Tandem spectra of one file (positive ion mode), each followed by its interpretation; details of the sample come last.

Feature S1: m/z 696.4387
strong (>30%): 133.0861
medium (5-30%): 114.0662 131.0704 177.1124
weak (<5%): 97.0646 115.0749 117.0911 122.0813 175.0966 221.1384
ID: Tentatively HO-PEG15-OH, OCCOCCOCCOCCOCCOCCOCCOCCOCCOCCOCCOCCOCCOCCOCCO (C30H62O16, [M+NH4]+). Likely class: Organooxygen compounds. tR 149 s.
Structure candidates for C30H62O16 [M+NH4]+, most likely first: HO-PEG15-OH, OCCOCCOCCOCCOCCOCCOCCOCCOCCOCCOCCOCCOCCOCCOCCO (0.60) | not listed (0.40)
Fragment ions: 177.1124 C8H17O4+ | 133.0861 C6H13O3+ | 131.0704 C6H11O3+

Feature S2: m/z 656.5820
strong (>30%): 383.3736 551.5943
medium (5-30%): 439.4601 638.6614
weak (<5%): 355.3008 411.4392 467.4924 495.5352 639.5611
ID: The ion is C39H78NO6+. This scan alone may not settle the call. tR 1487 s.

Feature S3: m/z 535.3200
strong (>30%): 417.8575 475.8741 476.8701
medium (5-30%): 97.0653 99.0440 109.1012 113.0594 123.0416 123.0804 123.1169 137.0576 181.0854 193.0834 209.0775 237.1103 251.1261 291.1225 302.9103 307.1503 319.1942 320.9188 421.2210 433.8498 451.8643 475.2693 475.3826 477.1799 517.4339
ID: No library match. Formula: undetermined. Small ions: 123.1169 C9H15+, 123.0804 C8H11O+, 109.1012 C8H13+, 99.0440 C5H7O2+, 97.0653 C6H9O+. tR 495 s.

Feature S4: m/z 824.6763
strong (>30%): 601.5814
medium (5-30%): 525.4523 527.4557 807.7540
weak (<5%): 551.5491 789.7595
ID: The ion is C52H90NO6+. Likely class: Glycerolipids. This scan alone may not settle the call. tR 1536 s.
Fragment ions: 601.5814 C40H75NO2+• | 525.4523 C32H61O5+

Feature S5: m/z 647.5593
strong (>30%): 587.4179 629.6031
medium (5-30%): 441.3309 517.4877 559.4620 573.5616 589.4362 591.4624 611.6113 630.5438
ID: Ion formula probably C39H76NaO5+. Another ion of the same compound would help confirm this. tR 1516 s.

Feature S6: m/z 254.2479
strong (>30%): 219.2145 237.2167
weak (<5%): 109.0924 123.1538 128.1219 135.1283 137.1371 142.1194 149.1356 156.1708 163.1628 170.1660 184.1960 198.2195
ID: Ion formula probably C16H32NO+. Some main peaks are unassigned, so the spectrum may be mixed. tR 477 s.

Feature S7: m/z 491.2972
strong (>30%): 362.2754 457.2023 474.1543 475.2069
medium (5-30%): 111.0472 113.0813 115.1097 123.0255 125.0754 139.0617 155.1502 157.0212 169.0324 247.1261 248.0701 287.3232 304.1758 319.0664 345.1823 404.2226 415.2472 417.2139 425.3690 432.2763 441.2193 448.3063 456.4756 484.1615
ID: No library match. Formula: undetermined. Small ions: 139.0617 C5H7N4O+. tR 176 s.

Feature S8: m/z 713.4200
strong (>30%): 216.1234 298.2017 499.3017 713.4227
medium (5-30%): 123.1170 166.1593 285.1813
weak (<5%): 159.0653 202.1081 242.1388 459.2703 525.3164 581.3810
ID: Ion formula probably C36H61N2O12+. tR 346 s.
Fragment ions: 713.4227 precursor | 499.3017 C25H43N2O8+ | 298.2017 C16H28NO4+ | 285.1813 C14H25N2O4+ | 242.1388 C12H20NO4+ | 216.1234 C10H18NO4+ | 166.1593 C11H20N+ | 123.1170 C9H15+

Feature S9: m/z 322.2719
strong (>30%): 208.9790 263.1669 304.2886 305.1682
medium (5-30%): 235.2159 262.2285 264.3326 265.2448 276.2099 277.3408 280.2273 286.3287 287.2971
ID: The ion is C18H37NNaO2+. Another ion of the same compound would help confirm this. tR 544 s.

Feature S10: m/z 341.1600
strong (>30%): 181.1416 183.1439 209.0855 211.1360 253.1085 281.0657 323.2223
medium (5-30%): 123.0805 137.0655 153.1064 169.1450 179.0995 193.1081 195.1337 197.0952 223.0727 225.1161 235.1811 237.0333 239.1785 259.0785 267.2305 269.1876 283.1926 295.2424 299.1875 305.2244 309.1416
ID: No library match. Formula: undetermined. Small ions: 169.1450 C8H17N4+, 123.0805 C8H11O+. tR 169 s.

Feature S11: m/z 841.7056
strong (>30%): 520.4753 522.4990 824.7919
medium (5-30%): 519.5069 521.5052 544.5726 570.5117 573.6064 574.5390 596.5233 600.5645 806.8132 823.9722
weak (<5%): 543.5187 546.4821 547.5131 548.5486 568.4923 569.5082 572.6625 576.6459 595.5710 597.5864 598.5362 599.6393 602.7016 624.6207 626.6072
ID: Ion formula probably C53H94NO6+. The selected precursor is its M+1 isotope peak. tR 1568 s.

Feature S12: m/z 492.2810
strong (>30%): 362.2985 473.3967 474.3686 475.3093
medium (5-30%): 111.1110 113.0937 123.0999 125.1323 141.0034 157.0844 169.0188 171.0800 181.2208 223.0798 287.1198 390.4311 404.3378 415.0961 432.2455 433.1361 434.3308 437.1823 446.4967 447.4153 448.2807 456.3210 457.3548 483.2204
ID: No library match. Formula: undetermined. Small ions: 125.1323 C9H17+. tR 770 s.

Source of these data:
Species: Homo sapiens
Mass spectrometer: LTQ Velos ETD
Run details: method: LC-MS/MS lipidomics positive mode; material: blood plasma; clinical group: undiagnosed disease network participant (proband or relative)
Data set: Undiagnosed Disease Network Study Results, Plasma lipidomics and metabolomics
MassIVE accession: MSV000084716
